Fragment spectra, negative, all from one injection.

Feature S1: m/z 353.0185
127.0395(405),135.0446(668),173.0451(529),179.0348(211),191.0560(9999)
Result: Formula candidates: C11H15O9P2- (score 0.16, explains 100%); C11H13O11S- (score 0.15, explains 100%). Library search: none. The spectrum may be mixed. tR 3.1 min. Collision energy 30.

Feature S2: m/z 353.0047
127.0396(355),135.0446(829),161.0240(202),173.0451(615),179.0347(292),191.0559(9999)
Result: Formula candidates: C10H14N2O6PS2- (score 0.10, explains 100%). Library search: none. The spectrum may be mixed. tR 3.2 min. Collision energy 30.

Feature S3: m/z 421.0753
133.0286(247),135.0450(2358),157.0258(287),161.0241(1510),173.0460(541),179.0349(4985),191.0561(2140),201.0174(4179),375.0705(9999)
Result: Best ion formula, uncertain: C17H18NaO11-. Another ion of the same compound would help confirm this. Confidence 0.71. tR 3.3 min. Collision energy 30.
Peak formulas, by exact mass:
  135.0450: C8H7O2-
  161.0241: C9H5O3-
  173.0460: C7H9O5-
  179.0349: C9H7O4-
  191.0561: C7H11O6-
  201.0174: C9H6NaO4-
  375.0705: C16H16NaO9- (loss of CH2O2)

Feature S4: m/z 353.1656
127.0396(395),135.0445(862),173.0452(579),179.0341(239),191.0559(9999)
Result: Formula candidates: C15H29O7S- (score 0.59, explains 100%). If right, neutral C15H30O7S, [M-H]-. Assuming C15H29O7S-: assigned ions: 191.0559 C7H11O6-, 173.0452 C7H9O5-, 135.0445 C8H7O2-. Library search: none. The spectrum may be mixed. tR 3.3 min. Collision energy 30.

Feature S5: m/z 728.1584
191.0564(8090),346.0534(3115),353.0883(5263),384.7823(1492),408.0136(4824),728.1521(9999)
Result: No formula scored well. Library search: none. tR 3.3 min. Collision energy 30.

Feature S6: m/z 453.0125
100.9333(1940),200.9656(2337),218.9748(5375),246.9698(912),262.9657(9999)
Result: Likely inorganic or metal-containing ion. Confidence 0.80. tR 3.3 min. Collision energy 30.

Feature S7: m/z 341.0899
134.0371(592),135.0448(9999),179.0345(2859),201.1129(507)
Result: Likely Caffeic acid 3-glucoside, O=C(O)C=Cc1ccc(O)c(OC2OC(CO)C(O)C(O)C2O)c1 or a close isomer (C15H18O9, [M-H]-). Class: Organooxygen compounds. Confidence 0.86. tR 3.5 min. Collision energy 30.
Structure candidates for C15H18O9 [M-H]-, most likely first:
  Glucocaffeic acid, O=C(O)C=Cc1ccc(OC2OC(CO)C(O)C(O)C2O)c(O)c1 (10%)
  Caffeic acid hexoside, O=C(C=Cc1ccc(O)c(O)c1)OC1OC(CO)C(O)C(O)C1O (10%)
  Caffeic acid 3-glucoside, O=C(O)C=Cc1ccc(O)c(OC2OC(CO)C(O)C(O)C2O)c1 (6%)
  other (74%)
Peak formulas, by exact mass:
  135.0448: C8H7O2-
  179.0345: C9H7O4-

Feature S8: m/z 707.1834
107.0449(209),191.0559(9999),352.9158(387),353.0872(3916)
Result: Best ion formula, uncertain: C32H35O18-. Confidence 0.68. tR 3.5 min. Collision energy 30.
Peak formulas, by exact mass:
  191.0559: C7H11O6-
  353.0872: C16H17O9-

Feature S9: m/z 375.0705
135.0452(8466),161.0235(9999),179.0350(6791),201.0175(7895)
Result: Likely Chlorogenic Acid, O=C(C=Cc1ccc(O)c(O)c1)OC1CC(O)(C(=O)O)CC(O)C1O (C16H18O9, [M+Na-2H]-). Another ion of the same compound would help confirm this. Confidence 0.80. tR 3.5 min. Collision energy 30.
Peak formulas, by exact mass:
  135.0452: C8H7O2-
  161.0235: C9H5O3-
  179.0350: C9H7O4- caffeate
  201.0175: C9H6NaO4-

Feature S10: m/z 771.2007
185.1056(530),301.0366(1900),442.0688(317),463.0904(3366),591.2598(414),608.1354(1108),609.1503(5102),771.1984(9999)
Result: The ion is C33H39O21-. tR 3.6 min. Collision energy 30.

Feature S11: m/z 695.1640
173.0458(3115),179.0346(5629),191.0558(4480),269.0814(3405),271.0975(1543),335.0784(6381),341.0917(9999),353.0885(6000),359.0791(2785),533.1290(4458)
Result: C34H31O16-; most likely C34H32O16 as [M-H]-. No structure assigned. Confidence 0.93. tR 3.6 min. Collision energy 30.
Structure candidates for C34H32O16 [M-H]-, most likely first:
  O=C(C=Cc1ccc(O)c(O)c1)OC1CC(O)(C(=O)O)CC(O)C1OC(=O)C1C(c2ccc(O)c(O)c2)C(C(=O)O)C1c1ccc(O)c(O)c1 (in silico) (7%)
  O=C(C=Cc1ccc(O)c(O)c1)OC1C(O)CC(O)(C(=O)O)CC1OC(=O)C1C(c2ccc(O)c(O)c2)C(C(=O)O)C1c1ccc(O)c(O)c1 (in silico) (5%)
  other (88%)
Peak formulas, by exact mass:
  173.0458: C7H9O5-
  179.0346: C9H7O4-
  191.0558: C7H11O6-
  269.0814: C16H13O4-
  271.0975: C16H15O4-
  335.0784: C16H15O8-
  353.0885: C16H17O9-
  533.1290: C25H25O13-

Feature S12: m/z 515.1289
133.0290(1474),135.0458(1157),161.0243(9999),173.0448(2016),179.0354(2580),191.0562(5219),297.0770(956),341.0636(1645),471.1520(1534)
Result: Formula candidates: C17H25F2N4O10S- (score 0.85, explains 100%); C28H23N2O6S- (score 0.08, explains 91%). If right, neutral C17H26F2N4O10S, [M-H]-. Assuming C17H25F2N4O10S-: assigned ions: 471.1520 C16H25F2N4O10-, 133.0290 C8H5O2-. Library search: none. tR 3.7 min. Collision energy 30.

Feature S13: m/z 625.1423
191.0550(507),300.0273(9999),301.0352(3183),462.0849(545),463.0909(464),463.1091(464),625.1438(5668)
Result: Likely Quercetin 3-O-sophoroside, O=c1c(OC2OC(CO)C(O)C(O)C2OC2OC(CO)C(O)C(O)C2O)c(-c2ccc(O)c(O)c2)oc2cc(O)cc(O)c12 or a close isomer (C27H30O17, [M-H]-). Confidence 0.83. tR 3.7 min. Collision energy 30.
Structure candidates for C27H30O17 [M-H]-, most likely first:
  Quercetin 3-O-sophoroside, O=c1c(OC2OC(CO)C(O)C(O)C2OC2OC(CO)C(O)C(O)C2O)c(-c2ccc(O)c(O)c2)oc2cc(O)cc(O)c12 (11%)
  other (89%)
Peak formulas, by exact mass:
  191.0550: C7H11O6-
  300.0273: C15H8O7-•
  301.0352: C15H9O7-
  463.1091: C18H23O14-
  625.1438: C27H29O17- (precursor)

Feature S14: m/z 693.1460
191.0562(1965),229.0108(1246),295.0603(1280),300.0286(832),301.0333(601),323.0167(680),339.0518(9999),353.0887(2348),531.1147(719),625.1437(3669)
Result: The ion is C34H29O16-. A better scan would help confirm this. Confidence 0.93. tR 3.7 min. Collision energy 30.
Peak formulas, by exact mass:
  191.0562: C7H11O6-
  295.0603: C17H11O5-
  339.0518: C18H11O7-
  353.0887: C16H17O9-
  531.1147: C25H23O13-

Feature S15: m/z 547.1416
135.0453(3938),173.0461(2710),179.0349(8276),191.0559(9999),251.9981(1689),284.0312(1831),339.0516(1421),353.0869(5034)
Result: Formula candidates: C21H27N2O15- (score 0.41, explains 100%). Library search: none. tR 3.8 min. Collision energy 30.

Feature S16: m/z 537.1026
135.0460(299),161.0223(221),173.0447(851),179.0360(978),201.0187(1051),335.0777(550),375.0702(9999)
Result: Likely 3,4-di-O-caffeoylquinic acid, O=C(C=Cc1ccc(O)c(O)c1)OC1CC(O)(C(=O)O)CC(O)C1OC(=O)C=Cc1ccc(O)c(O)c1 (C25H24O12, [M+Na-2H]-). Another ion of the same compound would help confirm this. Confidence 0.74. tR 4.0 min. Collision energy 30.
Peak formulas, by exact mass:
  173.0447: C7H9O5-
  335.0777: C16H15O8-

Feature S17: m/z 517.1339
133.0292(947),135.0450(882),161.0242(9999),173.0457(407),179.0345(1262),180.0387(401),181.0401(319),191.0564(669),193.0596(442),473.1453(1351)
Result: Formula candidates: C19H26N4O11P- (score 0.12, explains 94%). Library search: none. tR 4.1 min. Collision energy 30.

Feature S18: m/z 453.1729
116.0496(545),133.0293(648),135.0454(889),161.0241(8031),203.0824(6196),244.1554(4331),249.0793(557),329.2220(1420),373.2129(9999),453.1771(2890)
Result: C21H29N2O7S-; most likely C21H30N2O7S as [M-H]-. No structure assigned. A better scan would help confirm this. Confidence 0.78. tR 4.2 min. Collision energy 30.
Structure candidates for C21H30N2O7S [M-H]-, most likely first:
  O=C(CCCCCCCCCOS(=O)(=O)O)NC(Cc1c[nH]c2ccccc12)C(=O)O (in silico) (9%)
  CC(CCCCCCCC(=O)NC(Cc1c[nH]c2ccccc12)C(=O)O)OS(=O)(=O)O (in silico) (3%)
  other (88%)
Peak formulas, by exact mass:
  116.0496: C8H6N-
  133.0293: C8H5O2-
  135.0454: C8H7O2-
  161.0241: C9H5O3-
  203.0824: C11H11N2O2-
  244.1554: C12H22NO4-
  249.0793: C10H17O5S-
  329.2220: C20H29N2O2-
  373.2129: C21H29N2O4- (loss of SO3)

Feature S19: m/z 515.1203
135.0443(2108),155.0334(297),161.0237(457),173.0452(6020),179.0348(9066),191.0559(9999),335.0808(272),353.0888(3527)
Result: Likely 3,4-di-O-caffeoylquinic acid, O=C(C=Cc1ccc(O)c(O)c1)OC1CC(O)(C(=O)O)CC(O)C1OC(=O)C=Cc1ccc(O)c(O)c1 (C25H24O12, [M-H]-). Confidence 0.70. tR 4.2 min. Collision energy 30.
Structure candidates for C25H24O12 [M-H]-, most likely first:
  3,4-di-O-caffeoylquinic acid, O=C(C=Cc1ccc(O)c(O)c1)OC1CC(O)(C(=O)O)CC(O)C1OC(=O)C=Cc1ccc(O)c(O)c1 (70%)
  Isochlorogenic acid A, O=C(C=Cc1ccc(O)c(O)c1)OC1CC(O)(C(=O)O)CC(OC(=O)C=Cc2ccc(O)c(O)c2)C1O (5%)
  other (25%)
Peak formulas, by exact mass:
  135.0443: C8H7O2-
  161.0237: C9H5O3-
  173.0452: C7H9O5-
  179.0348: C9H7O4- caffeate
  191.0559: C7H11O6- quinate
  353.0888: C16H17O9-

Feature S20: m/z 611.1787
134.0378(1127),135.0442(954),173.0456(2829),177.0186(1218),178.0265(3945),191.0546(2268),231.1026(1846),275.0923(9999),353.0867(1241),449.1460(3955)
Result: Formula candidates: C32H27N4O9- (score 0.08, explains 95%). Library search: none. tR 4.2 min. Collision energy 30.

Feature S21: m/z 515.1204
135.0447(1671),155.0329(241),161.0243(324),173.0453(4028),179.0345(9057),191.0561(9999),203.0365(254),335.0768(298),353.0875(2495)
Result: Likely 3,4-di-O-caffeoylquinic acid, O=C(C=Cc1ccc(O)c(O)c1)OC1CC(O)(C(=O)O)CC(O)C1OC(=O)C=Cc1ccc(O)c(O)c1 (C25H24O12, [M-H]-). Confidence 0.70. tR 4.4 min. Collision energy 30.
Structure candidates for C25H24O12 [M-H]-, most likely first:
  3,4-di-O-caffeoylquinic acid, O=C(C=Cc1ccc(O)c(O)c1)OC1CC(O)(C(=O)O)CC(O)C1OC(=O)C=Cc1ccc(O)c(O)c1 (70%)
  Isochlorogenic acid A, O=C(C=Cc1ccc(O)c(O)c1)OC1CC(O)(C(=O)O)CC(OC(=O)C=Cc2ccc(O)c(O)c2)C1O (5%)
  other (25%)
Peak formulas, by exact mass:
  135.0447: C8H7O2-
  173.0453: C7H9O5-
  179.0345: C9H7O4- caffeate
  191.0561: C7H11O6- quinate
  353.0875: C16H17O9-

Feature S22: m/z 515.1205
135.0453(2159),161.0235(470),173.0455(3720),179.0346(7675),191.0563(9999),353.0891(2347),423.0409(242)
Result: Likely 3,4-di-O-caffeoylquinic acid, O=C(C=Cc1ccc(O)c(O)c1)OC1CC(O)(C(=O)O)CC(O)C1OC(=O)C=Cc1ccc(O)c(O)c1 (C25H24O12, [M-H]-). Confidence 0.70. tR 4.4 min. Collision energy 30.
Structure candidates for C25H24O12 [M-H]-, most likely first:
  3,4-di-O-caffeoylquinic acid, O=C(C=Cc1ccc(O)c(O)c1)OC1CC(O)(C(=O)O)CC(O)C1OC(=O)C=Cc1ccc(O)c(O)c1 (70%)
  Isochlorogenic acid A, O=C(C=Cc1ccc(O)c(O)c1)OC1CC(O)(C(=O)O)CC(OC(=O)C=Cc2ccc(O)c(O)c2)C1O (5%)
  other (25%)
Peak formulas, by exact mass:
  135.0453: C8H7O2-
  161.0235: C9H5O3-
  173.0455: C7H9O5-
  179.0346: C9H7O4- caffeate
  191.0563: C7H11O6- quinate
  353.0891: C16H17O9-

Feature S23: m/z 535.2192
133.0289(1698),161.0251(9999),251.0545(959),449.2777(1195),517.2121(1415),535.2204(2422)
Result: C27H35O11-; most likely C27H36O11 as [M-H]-. No structure assigned. Confidence 0.70. tR 4.5 min. Collision energy 30.
Peak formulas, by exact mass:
  133.0289: C8H5O2-
  161.0251: C9H5O3-
  251.0545: C12H11O6-
  535.2204: C27H35O11- (precursor)

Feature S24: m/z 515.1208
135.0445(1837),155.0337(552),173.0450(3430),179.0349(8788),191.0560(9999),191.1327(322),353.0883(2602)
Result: Likely 3,4-di-O-caffeoylquinic acid, O=C(C=Cc1ccc(O)c(O)c1)OC1CC(O)(C(=O)O)CC(O)C1OC(=O)C=Cc1ccc(O)c(O)c1 (C25H24O12, [M-H]-). Class: Organooxygen compounds. Confidence 0.70. tR 4.5 min. Collision energy 30.
Structure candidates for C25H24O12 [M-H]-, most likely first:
  3,4-di-O-caffeoylquinic acid, O=C(C=Cc1ccc(O)c(O)c1)OC1CC(O)(C(=O)O)CC(O)C1OC(=O)C=Cc1ccc(O)c(O)c1 (70%)
  Isochlorogenic acid A, O=C(C=Cc1ccc(O)c(O)c1)OC1CC(O)(C(=O)O)CC(OC(=O)C=Cc2ccc(O)c(O)c2)C1O (5%)
  other (25%)
Peak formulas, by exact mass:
  135.0445: C8H7O2-
  173.0450: C7H9O5-
  179.0349: C9H7O4- caffeate
  191.0560: C7H11O6- quinate
  353.0883: C16H17O9-

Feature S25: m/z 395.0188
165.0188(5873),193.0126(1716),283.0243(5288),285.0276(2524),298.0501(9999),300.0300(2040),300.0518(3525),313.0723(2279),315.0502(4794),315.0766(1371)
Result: Neutral losses: HPO3 to 315.0502. No formula scored well. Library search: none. tR 4.6 min. Collision energy 30.

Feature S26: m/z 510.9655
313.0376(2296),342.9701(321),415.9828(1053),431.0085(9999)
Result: Best ion formula, uncertain: C17H12NaO13S2-. Another ion of the same compound would help confirm this. tR 4.6 min. Collision energy 30.

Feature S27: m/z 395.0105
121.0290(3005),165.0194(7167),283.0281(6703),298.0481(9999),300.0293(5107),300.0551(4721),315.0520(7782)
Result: Best ion formula, uncertain: C16H11O10S-. Confidence 0.78. tR 4.6 min. Collision energy 30.
Peak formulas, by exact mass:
  121.0290: C7H5O2-
  165.0194: C8H5O4-
  298.0481: C16H10O6-•
  315.0520: C16H11O7- (loss of SO3)

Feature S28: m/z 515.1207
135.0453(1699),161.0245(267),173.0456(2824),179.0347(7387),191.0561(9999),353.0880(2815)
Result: Likely 3,4-di-O-caffeoylquinic acid, O=C(C=Cc1ccc(O)c(O)c1)OC1CC(O)(C(=O)O)CC(O)C1OC(=O)C=Cc1ccc(O)c(O)c1 (C25H24O12, [M-H]-). Confidence 0.70. tR 4.7 min. Collision energy 30.
Structure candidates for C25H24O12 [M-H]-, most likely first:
  3,4-di-O-caffeoylquinic acid, O=C(C=Cc1ccc(O)c(O)c1)OC1CC(O)(C(=O)O)CC(O)C1OC(=O)C=Cc1ccc(O)c(O)c1 (70%)
  Isochlorogenic acid A, O=C(C=Cc1ccc(O)c(O)c1)OC1CC(O)(C(=O)O)CC(OC(=O)C=Cc2ccc(O)c(O)c2)C1O (5%)
  other (25%)
Peak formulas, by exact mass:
  135.0453: C8H7O2-
  173.0456: C7H9O5-
  179.0347: C9H7O4- caffeate
  191.0561: C7H11O6- quinate
  353.0880: C16H17O9-

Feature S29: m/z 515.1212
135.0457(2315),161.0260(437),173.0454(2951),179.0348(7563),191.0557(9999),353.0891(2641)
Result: Likely 3,4-di-O-caffeoylquinic acid, O=C(C=Cc1ccc(O)c(O)c1)OC1CC(O)(C(=O)O)CC(O)C1OC(=O)C=Cc1ccc(O)c(O)c1 (C25H24O12, [M-H]-). Class: Organooxygen compounds. Confidence 0.70. tR 4.7 min. Collision energy 30.
Structure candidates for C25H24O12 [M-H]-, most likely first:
  3,4-di-O-caffeoylquinic acid, O=C(C=Cc1ccc(O)c(O)c1)OC1CC(O)(C(=O)O)CC(O)C1OC(=O)C=Cc1ccc(O)c(O)c1 (70%)
  Isochlorogenic acid A, O=C(C=Cc1ccc(O)c(O)c1)OC1CC(O)(C(=O)O)CC(OC(=O)C=Cc2ccc(O)c(O)c2)C1O (5%)
  other (25%)
Peak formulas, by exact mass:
  135.0457: C8H7O2-
  173.0454: C7H9O5-
  179.0348: C9H7O4- caffeate
  191.0557: C7H11O6- quinate
  353.0891: C16H17O9-

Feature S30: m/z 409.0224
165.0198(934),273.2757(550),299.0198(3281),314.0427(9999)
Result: C17H13O10S-; most likely C17H14O10S as [M-H]-. No structure assigned. A better scan would help confirm this. Confidence 0.89. tR 4.7 min. Collision energy 30.
Peak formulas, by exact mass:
  165.0198: C8H5O4-
  314.0427: C16H10O7-•

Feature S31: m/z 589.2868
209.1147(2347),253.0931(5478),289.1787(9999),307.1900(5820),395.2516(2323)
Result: Best ion formula, uncertain: C28H45O13-. A better scan would help confirm this. tR 4.8 min. Collision energy 30.

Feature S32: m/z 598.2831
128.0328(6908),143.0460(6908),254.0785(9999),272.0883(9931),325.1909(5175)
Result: Best ion formula, uncertain: C28H44N3O9S-. Class: Carboxylic acids and derivatives. Confidence 0.73. tR 4.8 min. Collision energy 30.
Peak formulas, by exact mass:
  143.0460: C5H7N2O3-
  254.0785: C10H12N3O5-
  272.0883: C10H14N3O6-
  325.1909: C20H25N2O2-

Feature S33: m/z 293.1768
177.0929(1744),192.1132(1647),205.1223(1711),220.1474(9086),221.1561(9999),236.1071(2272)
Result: The ion is C17H25O4-. A better scan would help confirm this. tR 4.8 min. Collision energy 30.

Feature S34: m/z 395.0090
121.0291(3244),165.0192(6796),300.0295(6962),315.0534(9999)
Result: The ion is C16H11O10S-. A better scan would help confirm this. tR 4.8 min. Collision energy 30.

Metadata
Species: Ipomoea batatas
Instrument: Shimadzu LCMS-9030
Method: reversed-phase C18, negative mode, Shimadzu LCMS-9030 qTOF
Material: leaves
Strain: Atacama
Extract: 80% methanol
Run details: sample source: leaves Biological Replication; number: 3
Title: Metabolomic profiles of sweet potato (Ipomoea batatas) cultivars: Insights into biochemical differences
